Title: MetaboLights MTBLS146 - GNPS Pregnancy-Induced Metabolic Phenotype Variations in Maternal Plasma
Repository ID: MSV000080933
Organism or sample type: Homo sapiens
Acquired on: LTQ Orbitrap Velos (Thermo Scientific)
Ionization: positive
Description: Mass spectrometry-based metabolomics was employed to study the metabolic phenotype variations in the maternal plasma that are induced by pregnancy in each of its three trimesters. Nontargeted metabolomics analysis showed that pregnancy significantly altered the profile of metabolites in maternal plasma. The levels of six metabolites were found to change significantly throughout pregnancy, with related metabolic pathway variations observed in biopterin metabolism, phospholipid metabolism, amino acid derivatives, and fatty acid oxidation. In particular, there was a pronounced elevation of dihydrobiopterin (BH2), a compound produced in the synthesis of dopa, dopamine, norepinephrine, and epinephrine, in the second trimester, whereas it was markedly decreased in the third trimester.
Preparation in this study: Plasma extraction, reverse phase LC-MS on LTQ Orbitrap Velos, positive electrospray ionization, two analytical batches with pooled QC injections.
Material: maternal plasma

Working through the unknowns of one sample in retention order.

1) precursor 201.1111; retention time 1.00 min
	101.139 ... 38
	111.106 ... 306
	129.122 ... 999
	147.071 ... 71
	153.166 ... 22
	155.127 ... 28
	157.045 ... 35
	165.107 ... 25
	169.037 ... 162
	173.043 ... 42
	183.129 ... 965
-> Tentative composition C10H17O4+. A better scan would help confirm this. Much of the strong signal is not assigned to this ion.

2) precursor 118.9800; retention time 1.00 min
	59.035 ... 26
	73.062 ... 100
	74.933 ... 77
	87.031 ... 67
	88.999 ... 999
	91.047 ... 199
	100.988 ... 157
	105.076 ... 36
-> Likely inorganic or metal-containing ion. A better scan would help confirm this. Confidence 0.78.

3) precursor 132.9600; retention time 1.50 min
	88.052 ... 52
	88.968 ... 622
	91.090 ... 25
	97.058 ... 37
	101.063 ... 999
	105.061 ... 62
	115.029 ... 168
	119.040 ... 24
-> Likely inorganic or metal-containing ion. A better scan would help confirm this. Confidence 0.78.

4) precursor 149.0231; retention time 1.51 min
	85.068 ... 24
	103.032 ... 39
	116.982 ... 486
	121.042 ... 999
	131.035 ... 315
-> Tentative composition C8H5O3+. A better scan would help confirm this. Much of the strong signal is not assigned to this ion.

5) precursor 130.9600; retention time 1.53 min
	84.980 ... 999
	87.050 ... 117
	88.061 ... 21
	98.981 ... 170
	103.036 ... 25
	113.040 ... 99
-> Likely inorganic or metal-containing ion. A better scan would help confirm this. Confidence 0.78.

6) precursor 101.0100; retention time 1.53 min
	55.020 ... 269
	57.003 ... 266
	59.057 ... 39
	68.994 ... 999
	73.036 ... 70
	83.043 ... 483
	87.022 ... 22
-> Likely inorganic or metal-containing ion. A better scan would help confirm this. Confidence 0.78.

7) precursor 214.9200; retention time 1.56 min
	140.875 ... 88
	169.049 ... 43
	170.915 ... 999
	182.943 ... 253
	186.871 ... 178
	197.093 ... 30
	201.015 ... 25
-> Likely inorganic or metal-containing ion. A better scan would help confirm this. Confidence 0.78.

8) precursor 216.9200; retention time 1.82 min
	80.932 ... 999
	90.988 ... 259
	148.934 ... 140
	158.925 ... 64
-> Likely inorganic or metal-containing ion. Confidence 0.80.

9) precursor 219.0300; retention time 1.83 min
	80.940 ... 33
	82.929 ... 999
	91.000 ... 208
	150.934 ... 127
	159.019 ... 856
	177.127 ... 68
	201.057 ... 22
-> Likely inorganic or metal-containing ion. A better scan would help confirm this. Confidence 0.78.

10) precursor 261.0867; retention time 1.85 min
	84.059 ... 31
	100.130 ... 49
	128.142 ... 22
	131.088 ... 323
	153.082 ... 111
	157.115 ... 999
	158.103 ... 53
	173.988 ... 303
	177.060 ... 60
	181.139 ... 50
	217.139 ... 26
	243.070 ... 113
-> The ion is C8H18N2NaO4S+. A better scan would help confirm this.

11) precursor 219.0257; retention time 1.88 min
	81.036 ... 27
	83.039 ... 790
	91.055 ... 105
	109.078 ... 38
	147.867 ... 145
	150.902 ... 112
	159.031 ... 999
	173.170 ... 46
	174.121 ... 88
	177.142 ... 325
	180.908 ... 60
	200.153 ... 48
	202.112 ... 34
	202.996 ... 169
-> Likely inorganic or metal-containing ion. A better scan would help confirm this. Confidence 0.78.

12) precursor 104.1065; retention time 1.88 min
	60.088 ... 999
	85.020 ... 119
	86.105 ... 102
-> Tentative composition C5H14NO+. A better scan would help confirm this. Much of the strong signal is not assigned to this ion.

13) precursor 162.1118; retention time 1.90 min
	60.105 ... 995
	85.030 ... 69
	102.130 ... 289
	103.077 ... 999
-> Tentative composition C7H16NO3+. A better scan would help confirm this. Much of the strong signal is not assigned to this ion.

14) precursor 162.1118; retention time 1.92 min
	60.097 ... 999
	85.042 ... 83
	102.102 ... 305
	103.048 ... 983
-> Tentative composition C7H16NO3+. A better scan would help confirm this. Much of the strong signal is not assigned to this ion.

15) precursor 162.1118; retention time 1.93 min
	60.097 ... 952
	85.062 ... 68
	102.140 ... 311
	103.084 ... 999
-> Tentative composition C7H16NO3+. A better scan would help confirm this. Much of the strong signal is not assigned to this ion.

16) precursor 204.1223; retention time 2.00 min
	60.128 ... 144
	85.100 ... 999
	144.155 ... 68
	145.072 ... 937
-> The ion is C9H18NO4+. A better scan would help confirm this. Much of the strong signal is not assigned to this ion.
